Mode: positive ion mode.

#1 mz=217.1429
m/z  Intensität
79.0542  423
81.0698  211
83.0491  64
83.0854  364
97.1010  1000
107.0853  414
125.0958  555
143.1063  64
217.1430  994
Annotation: A weak lead: MG 8:0;O, C11H22O5, [M+H-H2O]+. Estimated probability 0.70. Eluted at 158 s.
Fragment ions: 217.1430 C11H21O4+ precursor | 143.1063 C8H15O2+ | 107.0853 C8H11+ | 97.1010 C7H13+ | 83.0854 C6H11+ | 83.0491 C5H7O+ | 81.0698 C6H9+ | 79.0542 C6H7+

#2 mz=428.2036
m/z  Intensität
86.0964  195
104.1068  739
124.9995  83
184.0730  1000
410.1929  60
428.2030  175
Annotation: Probably LPC 9:1;O2, C17H34NO9P, as [M+H]+. Estimated probability 0.78. Eluted at 156 s.
Fragment ions: 428.2030 C17H35NO9P+ precursor | 410.1929 C17H33NO8P+ | 184.0730 C5H15NO4P+ | 124.9995 C2H6O4P+ | 104.1068 C5H14NO+ | 86.0964 C5H12N+

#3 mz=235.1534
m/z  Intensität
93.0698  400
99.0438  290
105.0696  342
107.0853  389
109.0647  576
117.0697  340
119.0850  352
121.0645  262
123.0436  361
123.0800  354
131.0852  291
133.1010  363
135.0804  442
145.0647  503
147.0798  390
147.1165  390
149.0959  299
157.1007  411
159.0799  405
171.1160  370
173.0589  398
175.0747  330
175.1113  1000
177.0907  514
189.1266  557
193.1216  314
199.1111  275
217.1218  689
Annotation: Ion formula C11H23O5+; adduct and structure open. This scan alone may not settle the call. Estimated probability 0.91. Eluted at 160 s.
Fragment ions: 149.0959 C10H13O+ | 147.0798 C10H11O+ | 133.1010 C10H13+ | 131.0852 C10H11+ | 123.0800 C8H11O+ | 123.0436 C7H7O2+ | 121.0645 C8H9O+ | 119.0850 C9H11+ | 117.0697 C9H9+ | 109.0647 C7H9O+ | 107.0853 C8H11+ | 105.0696 C8H9+ | 99.0438 C5H7O2+ | 93.0698 C7H9+

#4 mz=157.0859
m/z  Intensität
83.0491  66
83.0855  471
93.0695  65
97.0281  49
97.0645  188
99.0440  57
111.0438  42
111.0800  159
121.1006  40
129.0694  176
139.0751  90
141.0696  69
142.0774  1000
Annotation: Ion formula C8H13O3+; adduct and structure open. Possibly formed in the source. Eluted at 158 s.

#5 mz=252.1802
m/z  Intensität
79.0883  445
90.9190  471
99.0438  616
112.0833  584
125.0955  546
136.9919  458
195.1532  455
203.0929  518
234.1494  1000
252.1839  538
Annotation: Ion formula probably C11H26NO5+. Another ion of the same compound would help confirm this. Eluted at 159 s.

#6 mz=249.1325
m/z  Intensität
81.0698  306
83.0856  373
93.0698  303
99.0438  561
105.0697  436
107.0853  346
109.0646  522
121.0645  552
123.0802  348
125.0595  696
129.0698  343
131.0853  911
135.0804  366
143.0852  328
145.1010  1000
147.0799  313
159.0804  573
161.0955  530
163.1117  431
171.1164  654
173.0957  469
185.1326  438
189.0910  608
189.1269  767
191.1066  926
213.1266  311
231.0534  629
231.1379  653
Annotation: Ion formula probably C11H21O6+. This scan alone may not settle the call. Eluted at 157 s.

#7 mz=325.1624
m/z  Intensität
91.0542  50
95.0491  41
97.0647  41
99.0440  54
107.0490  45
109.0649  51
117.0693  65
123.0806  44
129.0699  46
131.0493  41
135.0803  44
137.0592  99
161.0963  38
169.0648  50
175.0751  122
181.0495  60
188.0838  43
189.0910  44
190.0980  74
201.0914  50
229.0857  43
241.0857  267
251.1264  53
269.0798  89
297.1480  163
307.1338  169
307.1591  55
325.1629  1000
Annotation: Ion formula probably C15H26NaO6+. This scan alone may not settle the call. Estimated probability 0.69. Eluted at 161 s.
Fragment ions: 325.1629 C15H26NaO6+ precursor | 251.1264 C14H19O4+ | 201.0914 C13H13O2+ | 190.0980 C12H14O2+• | 189.0910 C12H13O2+ | 188.0838 C12H12O2+• | 175.0751 C11H11O2+ | 169.0648 C12H9O+ | 161.0963 C11H13O+ | 137.0592 C8H9O2+ | 131.0493 C9H7O+ | 129.0699 C10H9+ | 123.0806 C8H11O+ | 117.0693 C9H9+ | 109.0649 C7H9O+ | 107.0490 C7H7O+ | 99.0440 C5H7O2+ | 97.0647 C6H9O+ | 95.0491 C6H7O+ | 91.0542 C7H7+

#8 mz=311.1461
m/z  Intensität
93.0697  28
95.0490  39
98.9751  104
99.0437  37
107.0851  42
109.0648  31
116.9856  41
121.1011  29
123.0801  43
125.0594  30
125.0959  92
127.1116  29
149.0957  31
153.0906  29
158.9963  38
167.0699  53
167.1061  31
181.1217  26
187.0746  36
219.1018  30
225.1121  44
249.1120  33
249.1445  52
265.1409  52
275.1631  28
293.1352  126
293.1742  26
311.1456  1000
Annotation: C14H24NaO6+; most likely C14H24O6 as [M+Na]+. No structure assigned. This scan alone may not settle the call. Estimated probability 0.88. Eluted at 161 s.
Ranked candidates for C14H24O6 [M+Na]+: 3,10-dihydroxy-4,9-dimethyldodec-6-enedioic acid, CC(CC=CCC(C)C(O)CC(=O)O)C(O)CC(=O)O: 22% | none of these: 78%
Fragment ions: 311.1456 C14H24NaO6+ precursor | 293.1352 C14H22NaO5+ | 265.1409 C13H22NaO4+ | 225.1121 C12H17O4+ | 219.1018 C13H15O3+ | 187.0746 C12H11O2+ | 181.1217 C11H17O2+ | 167.1061 C10H15O2+ | 167.0699 C9H11O3+ | 153.0906 C9H13O2+ | 149.0957 C10H13O+ | 127.1116 C8H15O+ | 125.0594 C7H9O2+ | 123.0801 C8H11O+ | 121.1011 C9H13+ | 109.0648 C7H9O+ | 107.0851 C8H11+ | 99.0437 C5H7O2+ | 95.0490 C6H7O+ | 93.0697 C7H9+

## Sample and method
Organism listed for the study: Homo sapiens
MS platform: Q Exactive
Preparation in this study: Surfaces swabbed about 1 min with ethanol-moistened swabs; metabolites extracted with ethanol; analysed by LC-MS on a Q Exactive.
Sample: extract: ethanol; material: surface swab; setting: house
Dataset: Homechem LCMS data
